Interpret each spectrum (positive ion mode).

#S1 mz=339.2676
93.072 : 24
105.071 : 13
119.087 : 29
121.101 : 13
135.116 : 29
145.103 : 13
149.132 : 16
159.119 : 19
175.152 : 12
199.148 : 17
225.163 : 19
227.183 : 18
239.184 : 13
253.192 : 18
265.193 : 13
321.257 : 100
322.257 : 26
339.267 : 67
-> Composition C24H35O+; not identified further. RT 5.9 min.

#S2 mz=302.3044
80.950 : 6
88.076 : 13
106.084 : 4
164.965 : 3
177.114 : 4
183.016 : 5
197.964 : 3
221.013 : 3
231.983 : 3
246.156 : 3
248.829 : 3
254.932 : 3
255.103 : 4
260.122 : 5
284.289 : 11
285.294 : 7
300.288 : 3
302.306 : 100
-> Ion formula probably C18H40NO2+. RT 5.0 min.

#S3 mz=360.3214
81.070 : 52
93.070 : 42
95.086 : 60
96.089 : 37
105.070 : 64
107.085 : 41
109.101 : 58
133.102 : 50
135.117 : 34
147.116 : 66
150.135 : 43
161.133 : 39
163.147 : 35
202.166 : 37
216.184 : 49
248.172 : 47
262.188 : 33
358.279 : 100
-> Low-mass fragments fit 147.116 C11H15+, 135.117 C10H15+, 133.102 C10H13+, 109.101 C8H13+, 107.085 C8H11+, 105.070 C8H9+, 95.086 C7H11+, 93.070 C7H9+, 81.070 C6H9+. RT 6.0 min.

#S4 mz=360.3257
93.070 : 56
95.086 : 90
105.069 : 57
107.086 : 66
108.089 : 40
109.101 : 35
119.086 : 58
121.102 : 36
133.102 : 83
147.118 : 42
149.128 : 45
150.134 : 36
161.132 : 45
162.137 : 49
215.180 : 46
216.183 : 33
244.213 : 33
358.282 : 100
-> Ion formula probably C24H42NO+. A better scan would help confirm this. Much of the strong signal is not assigned to this ion. RT 6.0 min.

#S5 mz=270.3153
84.962 : 1
85.103 : 2
100.116 : 1
102.128 : 3 = C6H16N+
132.930 : 1
135.012 : 1
153.026 : 1
166.015 : 1
184.209 : 3
186.222 : 28 = C12H28N+
187.224 : 5
201.934 : 1
213.116 : 1
228.929 : 1
230.155 : 1
254.240 : 1
259.097 : 1
270.316 : 100 = precursor
-> Composition C18H40N+; not identified further. A better scan would help confirm this. Confidence 0.97. RT 5.4 min.

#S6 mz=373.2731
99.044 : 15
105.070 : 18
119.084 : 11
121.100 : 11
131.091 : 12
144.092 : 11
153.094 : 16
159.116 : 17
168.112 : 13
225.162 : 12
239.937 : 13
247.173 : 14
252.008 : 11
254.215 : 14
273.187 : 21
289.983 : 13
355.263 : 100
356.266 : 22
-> Composition C24H37O3+; not identified further. RT 5.6 min.

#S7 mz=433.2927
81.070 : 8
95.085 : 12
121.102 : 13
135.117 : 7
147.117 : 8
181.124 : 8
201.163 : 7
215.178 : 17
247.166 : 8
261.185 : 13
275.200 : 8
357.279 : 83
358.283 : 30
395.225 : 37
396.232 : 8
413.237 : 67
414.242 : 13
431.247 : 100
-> Composition C24H42NaO5+; not identified further. Another ion of the same compound would help confirm this. Much of the strong signal is not assigned to this ion. RT 5.9 min.

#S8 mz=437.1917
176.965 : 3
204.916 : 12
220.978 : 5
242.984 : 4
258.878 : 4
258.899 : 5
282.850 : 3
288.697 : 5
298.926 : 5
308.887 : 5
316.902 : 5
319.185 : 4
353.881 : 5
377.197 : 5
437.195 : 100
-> Ion formula probably C24H30NaO6+. A better scan would help confirm this. RT 5.4 min.

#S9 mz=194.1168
82.942 : 5
83.086 : 6 = C6H11+
107.050 : 65
108.055 : 7
135.022 : 3
135.044 : 100 = C8H7O2+
136.048 : 9
144.997 : 5
194.118 : 12 = precursor
-> Composition C11H16NO2+; not identified further. A better scan would help confirm this. Confidence 0.97. RT 4.9 min.

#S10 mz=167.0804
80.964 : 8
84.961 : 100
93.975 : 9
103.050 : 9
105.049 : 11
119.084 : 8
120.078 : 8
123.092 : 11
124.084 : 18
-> Low-mass fragments fit 123.092 C7H11N2+, 103.050 C3H7N2O2+. RT 5.7 min.

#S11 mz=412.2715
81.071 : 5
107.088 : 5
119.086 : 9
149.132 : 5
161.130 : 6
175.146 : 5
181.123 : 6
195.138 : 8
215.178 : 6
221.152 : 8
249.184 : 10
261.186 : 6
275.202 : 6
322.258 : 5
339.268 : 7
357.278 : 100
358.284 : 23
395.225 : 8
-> Ion formula probably C22H38NO6+. A better scan would help confirm this. Much of the strong signal is not assigned to this ion. RT 5.9 min.

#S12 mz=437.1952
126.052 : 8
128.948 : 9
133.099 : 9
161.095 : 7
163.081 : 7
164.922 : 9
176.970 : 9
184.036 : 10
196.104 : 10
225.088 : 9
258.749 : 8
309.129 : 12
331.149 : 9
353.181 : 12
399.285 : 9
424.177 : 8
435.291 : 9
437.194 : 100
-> Ion formula probably C24H30NaO6+. A better scan would help confirm this. RT 6.1 min.

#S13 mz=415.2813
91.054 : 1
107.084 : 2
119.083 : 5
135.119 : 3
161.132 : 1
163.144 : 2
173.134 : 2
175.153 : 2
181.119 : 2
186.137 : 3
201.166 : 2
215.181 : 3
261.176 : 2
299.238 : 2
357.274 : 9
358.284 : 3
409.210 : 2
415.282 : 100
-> Composition C24H40NaO4+; not identified further. May be an in-source fragment. RT 5.8 min.

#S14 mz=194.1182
84.961 : 5
107.050 : 37
118.917 : 5
126.985 : 4
135.044 : 100 = C8H7O2+
136.024 : 3
136.045 : 19
144.055 : 4
149.081 : 5
154.941 : 3
167.065 : 4
170.912 : 6
188.934 : 3
192.077 : 6
194.122 : 3
-> Composition C11H16NO2+; not identified further. A better scan would help confirm this. Confidence 0.97. RT 5.6 min.

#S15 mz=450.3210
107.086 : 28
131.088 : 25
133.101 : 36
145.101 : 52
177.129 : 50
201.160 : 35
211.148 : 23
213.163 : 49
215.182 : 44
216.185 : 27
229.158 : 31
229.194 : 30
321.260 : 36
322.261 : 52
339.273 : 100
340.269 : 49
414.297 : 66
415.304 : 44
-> Composition C26H44NO5+; not identified further. RT 5.0 min.

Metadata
Acquired on: maXis
Study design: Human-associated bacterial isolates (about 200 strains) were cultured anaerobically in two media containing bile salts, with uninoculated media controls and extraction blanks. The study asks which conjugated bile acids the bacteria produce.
Time: 72 h anaerobic incubation
Medium: fecal culture medium with bile salts
Strain: Prevotella veroralis F0319
Extract: methanol
Method: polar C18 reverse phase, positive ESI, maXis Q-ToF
Run type: medium control
Data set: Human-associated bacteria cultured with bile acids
